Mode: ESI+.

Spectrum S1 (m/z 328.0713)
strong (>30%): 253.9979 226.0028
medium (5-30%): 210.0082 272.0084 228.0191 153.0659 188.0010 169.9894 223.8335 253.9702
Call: Losses from the precursor: C4H8 to 272.0084. Fragments with one fitting formula: 153.0659 C7H9N2O2+. Candidate ion formulas, none certain: C11H14N5O5S+ 0.11. Retention time: 96 s.

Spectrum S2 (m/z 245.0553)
strong (>30%): 183.0551 [C11H7N2O+ (CH2O3 lost)] 201.0653 [C11H9N2O2+ (CO2 lost)] 173.0709 [C10H9N2O+ (C2O3 lost)] 70.0658 120.0810 143.0851
medium (5-30%): 154.0734 98.0601 155.0601 [C10H7N2+ (C2H2O4 lost)] 74.0969
Call: Ion C12H9N2O4+, likely [M+H]+ of C12H8N2O4; structure open. Confidence 0.87. Retention time: 98 s.
Possible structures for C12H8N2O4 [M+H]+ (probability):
O=C(O)c1cccnc1-c1ncccc1C(=O)O: 35%
3-(2-carboxy-3-pyridinyl)pyridine-2-carboxylic acid, O=C(O)c1ncccc1-c1cccnc1C(=O)O: 7%
other: 58%

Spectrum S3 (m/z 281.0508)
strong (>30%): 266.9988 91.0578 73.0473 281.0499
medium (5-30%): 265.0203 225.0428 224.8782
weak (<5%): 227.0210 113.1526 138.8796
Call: Likely siloxane background ion. Confidence 0.95. Retention time: 94 s.

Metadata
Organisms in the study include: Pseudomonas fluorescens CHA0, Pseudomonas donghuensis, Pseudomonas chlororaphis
MS platform: Q Exactive HF
Preparation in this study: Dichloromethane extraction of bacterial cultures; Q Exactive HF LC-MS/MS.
Extract: dichloromethane
Dataset: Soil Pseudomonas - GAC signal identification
Keywords: pseudomonas, two component system, biocontrol, antifungal
